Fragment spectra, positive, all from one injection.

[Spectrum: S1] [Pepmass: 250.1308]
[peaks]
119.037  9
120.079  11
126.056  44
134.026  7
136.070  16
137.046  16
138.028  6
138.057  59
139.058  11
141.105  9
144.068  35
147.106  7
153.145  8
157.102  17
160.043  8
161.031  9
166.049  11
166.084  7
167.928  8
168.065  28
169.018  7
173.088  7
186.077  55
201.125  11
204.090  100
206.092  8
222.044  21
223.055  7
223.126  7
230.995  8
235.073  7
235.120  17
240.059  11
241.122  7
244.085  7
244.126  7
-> Ion C10H20NO6+, likely [M+H]+ of C10H19NO6; structure open. This scan alone may not settle the call. (p = 0.87). RT = 56 s.
Candidates for C10H19NO6 [M+H]+, with the chance of each: CCOC1OC(CO)C(O)C(O)C1NC(C)=O 16%; COC1OC(CO)C(O)C(OC)C1NC(C)=O 13%; CCOC1C(O)C(CO)OC(O)C1NC(C)=O (in silico) 5%; something else 66%
Fragment ions: 204.090 C8H14NO5+ loss of C2H6O; 186.077 C8H12NO4+ loss of C2H8O2; 168.065 C8H10NO3+ loss of C2H10O3; 138.057 C7H8NO2+; 137.046 C4H9O5+; 134.026 C7H4NO2+; 126.056 C6H8NO2+

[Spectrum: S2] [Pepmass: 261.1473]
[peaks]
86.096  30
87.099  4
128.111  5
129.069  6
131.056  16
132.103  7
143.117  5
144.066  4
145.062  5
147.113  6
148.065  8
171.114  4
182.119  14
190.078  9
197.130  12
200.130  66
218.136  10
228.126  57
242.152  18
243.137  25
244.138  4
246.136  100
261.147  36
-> Ion C11H21N2O5+, likely [M+H]+ of C11H20N2O5; structure open. RT = 51 s

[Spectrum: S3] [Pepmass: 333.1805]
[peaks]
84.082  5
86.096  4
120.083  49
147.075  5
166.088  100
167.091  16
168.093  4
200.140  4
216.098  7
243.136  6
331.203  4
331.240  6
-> Ion C16H26N2NaO4+, likely [M+Na]+ of C16H26N2O4; structure open. This scan alone may not settle the call. (p = 0.71). RT = 51 s.
Fragment ions: 166.088 C9H12NO2+; 120.083 C8H10N+; 86.096 C5H12N+; 84.082 C5H10N+

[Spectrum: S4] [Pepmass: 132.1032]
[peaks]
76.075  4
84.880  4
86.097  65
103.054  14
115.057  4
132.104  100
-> Tentatively Leucine, CC(C)CC(N)C(=O)O or a related isomer (C6H13NO2, [M+H]+). Likely class: Carboxylic acids and derivatives. (p = 0.60). RT = 53 s.
Candidates for C6H13NO2 [M+H]+, with the chance of each: Leucine, CC(C)CC(N)C(=O)O 30%; Isoleucine, CCC(C)C(N)C(=O)O 5%; something else 65%
Fragment ions: 132.104 C6H14NO2+ precursor; 86.097 C5H12N+ loss of CH2O2; 76.075 C3H10NO+ loss of C3H4O

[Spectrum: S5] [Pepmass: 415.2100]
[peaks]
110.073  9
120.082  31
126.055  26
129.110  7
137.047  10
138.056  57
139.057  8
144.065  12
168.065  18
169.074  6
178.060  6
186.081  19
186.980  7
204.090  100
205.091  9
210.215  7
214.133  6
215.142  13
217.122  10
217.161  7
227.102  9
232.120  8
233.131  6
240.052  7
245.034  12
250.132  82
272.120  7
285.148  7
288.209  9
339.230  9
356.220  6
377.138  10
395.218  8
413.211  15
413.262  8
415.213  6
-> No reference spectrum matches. Tentative formulas, best first: C19H31N2O8+ 0.17. Low-mass fragments fit 120.082 C8H10N+. Possible markers: 120.082 (phenylalanine immonium). RT = 55 s

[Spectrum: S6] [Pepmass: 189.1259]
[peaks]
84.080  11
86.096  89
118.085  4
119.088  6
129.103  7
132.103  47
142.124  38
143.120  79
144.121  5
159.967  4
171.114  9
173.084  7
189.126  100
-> [M+H]+ of C8H16N2O3; probably Gly-Leu, CC(C)CC(NC(=O)CN)C(=O)O or a near isomer. (p = 0.78). RT = 57 s.
Candidates for C8H16N2O3 [M+H]+, with the chance of each: Gly-Leu, CC(C)CC(NC(=O)CN)C(=O)O 78%; Gly-Ile, CCC(C)C(NC(=O)CN)C(=O)O 4%; something else 18%
Fragment ions: 189.126 C8H17N2O3+ precursor; 171.114 C8H15N2O2+ loss of H2O; 143.120 C7H15N2O+ loss of CH2O2; 132.103 C6H14NO2+ loss of C2H3NO; 129.103 C6H13N2O+ loss of C2H4O2; 86.096 C5H12N+

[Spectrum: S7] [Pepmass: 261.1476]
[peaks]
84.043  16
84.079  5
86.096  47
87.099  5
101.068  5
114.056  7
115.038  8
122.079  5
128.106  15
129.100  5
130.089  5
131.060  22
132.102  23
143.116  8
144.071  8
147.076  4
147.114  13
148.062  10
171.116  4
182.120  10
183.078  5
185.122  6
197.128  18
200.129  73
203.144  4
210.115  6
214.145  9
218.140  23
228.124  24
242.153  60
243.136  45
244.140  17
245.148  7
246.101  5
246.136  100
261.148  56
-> Best ion formula, uncertain: C11H21N2O5+. (p = 0.56). RT = 56 s.
Fragment ions: 261.148 C11H21N2O5+ precursor; 243.136 C11H19N2O4+ loss of H2O; 218.140 C10H20NO4+ loss of HNCO; 200.129 C10H18NO3+ loss of CH3NO2; 197.128 C10H17N2O2+ loss of CH2O2 + H2O; 183.078 C8H11N2O3+ loss of C3H10O2; 182.120 C10H16NO2+ loss of CH5NO3; 148.062 C5H10NO4+; 147.114 C6H15N2O2+; 147.076 C5H11N2O3+; 132.102 C6H14NO2+; 131.060 C8H7N2+; 128.106 C7H14NO+; 114.056 C5H8NO2+; 86.096 C5H12N+

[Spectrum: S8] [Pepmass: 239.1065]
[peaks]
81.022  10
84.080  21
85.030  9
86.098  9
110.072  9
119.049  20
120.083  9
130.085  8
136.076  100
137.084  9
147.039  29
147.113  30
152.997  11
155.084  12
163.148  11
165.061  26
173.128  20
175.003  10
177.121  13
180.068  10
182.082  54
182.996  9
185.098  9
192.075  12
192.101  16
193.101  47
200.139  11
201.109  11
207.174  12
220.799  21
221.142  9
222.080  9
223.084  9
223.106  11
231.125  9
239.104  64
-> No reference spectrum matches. No confident formula. Mass differences fit CH2O2 to 193.101. Low-mass fragments fit 147.113 C6H15N2O2+, 86.098 C5H12N+, 85.030 C4H5O2+, 84.080 C5H10N+. Possible markers: 84.080 (lysine or pipecolate immonium). RT = 53 s

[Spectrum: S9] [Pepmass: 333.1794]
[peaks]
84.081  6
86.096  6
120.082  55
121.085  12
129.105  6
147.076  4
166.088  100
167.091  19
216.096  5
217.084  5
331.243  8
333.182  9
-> Ion C16H26N2NaO4+, likely [M+Na]+ of C16H26N2O4; structure open. This scan alone may not settle the call. (p = 0.71). RT = 50 s.
Fragment ions: 333.182 C16H26N2NaO4+ precursor; 217.084 C11H14NaO3+; 166.088 C9H12NO2+; 120.082 C8H10N+; 86.096 C5H12N+; 84.081 C5H10N+

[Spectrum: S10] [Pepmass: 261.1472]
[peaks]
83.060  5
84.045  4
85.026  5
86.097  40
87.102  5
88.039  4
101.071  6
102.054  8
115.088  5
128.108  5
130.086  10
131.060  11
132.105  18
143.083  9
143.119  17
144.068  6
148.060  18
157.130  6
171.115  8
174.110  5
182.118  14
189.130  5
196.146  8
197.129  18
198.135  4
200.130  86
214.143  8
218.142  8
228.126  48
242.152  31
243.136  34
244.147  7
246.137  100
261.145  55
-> Best ion formula, uncertain: C11H21N2O5+. (p = 0.56). RT = 54 s.
Fragment ions: 261.145 C11H21N2O5+ precursor; 243.136 C11H19N2O4+ loss of H2O; 218.142 C10H20NO4+ loss of HNCO; 200.130 C10H18NO3+ loss of CH3NO2; 197.129 C10H17N2O2+ loss of CH2O2 + H2O; 182.118 C10H16NO2+ loss of CH5NO3; 171.115 C8H15N2O2+ loss of C3H6O3; 148.060 C5H10NO4+; 144.068 C6H10NO3+; 143.119 C7H15N2O+; 143.083 C6H11N2O2+; 131.060 C8H7N2+; 130.086 C6H12NO2+; 128.108 C7H14NO+; 115.088 C5H11N2O+; 101.071 C4H9N2O+; 88.039 C3H6NO2+; 86.097 C5H12N+; 84.045 C4H6NO+; 83.060 C4H7N2+

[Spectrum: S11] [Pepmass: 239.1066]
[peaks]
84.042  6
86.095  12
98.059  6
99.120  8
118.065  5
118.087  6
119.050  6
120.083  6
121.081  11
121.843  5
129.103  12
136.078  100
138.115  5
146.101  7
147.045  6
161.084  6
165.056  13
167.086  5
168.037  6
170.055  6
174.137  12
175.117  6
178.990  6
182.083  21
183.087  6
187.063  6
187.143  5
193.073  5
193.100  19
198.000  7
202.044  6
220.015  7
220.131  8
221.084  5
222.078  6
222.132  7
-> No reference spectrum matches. Tentative formulas, best first: C8H19N2O4S+ 0.32. Mass differences fit CH2O2 to 193.100. Low-mass fragments fit 136.078 C8H10NO+, 118.087 C5H12NO2+. Possible markers: 136.078 (tyrosine immonium). RT = 54 s

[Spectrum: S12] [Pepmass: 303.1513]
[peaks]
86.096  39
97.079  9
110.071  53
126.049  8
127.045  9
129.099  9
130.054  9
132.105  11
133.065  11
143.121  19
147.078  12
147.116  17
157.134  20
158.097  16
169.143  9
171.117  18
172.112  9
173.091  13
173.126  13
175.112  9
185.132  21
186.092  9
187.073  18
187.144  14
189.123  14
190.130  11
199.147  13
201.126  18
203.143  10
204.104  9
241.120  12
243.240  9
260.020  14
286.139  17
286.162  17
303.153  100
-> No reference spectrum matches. No confident formula. Low-mass fragments fit 158.097 C11H12N+, 86.096 C5H12N+. Possible markers: 86.096 (leucine or isoleucine immonium). RT = 54 s

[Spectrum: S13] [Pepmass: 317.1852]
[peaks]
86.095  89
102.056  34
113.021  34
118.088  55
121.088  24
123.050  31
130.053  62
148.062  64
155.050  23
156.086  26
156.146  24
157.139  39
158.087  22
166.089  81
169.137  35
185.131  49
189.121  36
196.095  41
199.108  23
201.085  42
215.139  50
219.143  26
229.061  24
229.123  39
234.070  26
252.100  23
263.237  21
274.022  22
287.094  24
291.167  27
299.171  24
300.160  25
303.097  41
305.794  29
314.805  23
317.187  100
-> Best ion formula, uncertain: C13H25N4O5+. This spectrum alone may not be enough to confirm it. RT = 56 s

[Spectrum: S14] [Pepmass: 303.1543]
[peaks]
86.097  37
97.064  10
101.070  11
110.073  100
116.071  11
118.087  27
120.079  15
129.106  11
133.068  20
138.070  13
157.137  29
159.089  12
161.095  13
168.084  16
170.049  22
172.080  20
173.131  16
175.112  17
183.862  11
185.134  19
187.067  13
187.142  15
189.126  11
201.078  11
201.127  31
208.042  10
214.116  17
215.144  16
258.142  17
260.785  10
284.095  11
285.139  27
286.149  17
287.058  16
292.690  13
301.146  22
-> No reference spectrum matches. No confident formula. Low-mass fragments fit 118.087 C5H12NO2+, 116.071 C5H10NO2+, 86.097 C5H12N+. Possible markers: 86.097 (leucine or isoleucine immonium). RT = 55 s

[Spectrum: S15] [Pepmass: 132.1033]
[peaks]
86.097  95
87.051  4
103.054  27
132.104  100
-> Tentatively Leucine, CC(C)CC(N)C(=O)O or a related isomer (C6H13NO2, [M+H]+). (p = 0.60). RT = 51 s.
Candidates for C6H13NO2 [M+H]+, with the chance of each: Leucine, CC(C)CC(N)C(=O)O 30%; Isoleucine, CCC(C)C(N)C(=O)O 5%; something else 65%
Fragment ions: 132.104 C6H14NO2+ precursor; 86.097 C5H12N+ loss of CH2O2

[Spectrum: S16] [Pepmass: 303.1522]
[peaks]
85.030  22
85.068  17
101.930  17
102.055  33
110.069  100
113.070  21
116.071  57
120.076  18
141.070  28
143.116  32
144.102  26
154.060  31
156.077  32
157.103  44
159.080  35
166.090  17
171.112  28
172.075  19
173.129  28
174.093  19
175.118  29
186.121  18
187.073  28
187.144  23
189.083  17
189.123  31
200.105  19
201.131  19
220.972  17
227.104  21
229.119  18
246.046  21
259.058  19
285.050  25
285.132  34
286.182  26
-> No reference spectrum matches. No confident formula. Low-mass fragments fit 157.103 C12H13+, 116.071 C5H10NO2+, 102.055 C4H8NO2+, 85.030 C4H5O2+. RT = 56 s

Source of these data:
Species: Mus musculus
Acquired on: maXis
Sample: antibiotics: none; extract: ethanol-water (9:1); treatment: high-fat diet; material: feces; method: reverse phase C18, ESI positive, maXis Impact HD; genotype: Cd8a knockout; health: NASH, HCC, CD8KO; time: 11 months; strain: C57Bl/6
Project: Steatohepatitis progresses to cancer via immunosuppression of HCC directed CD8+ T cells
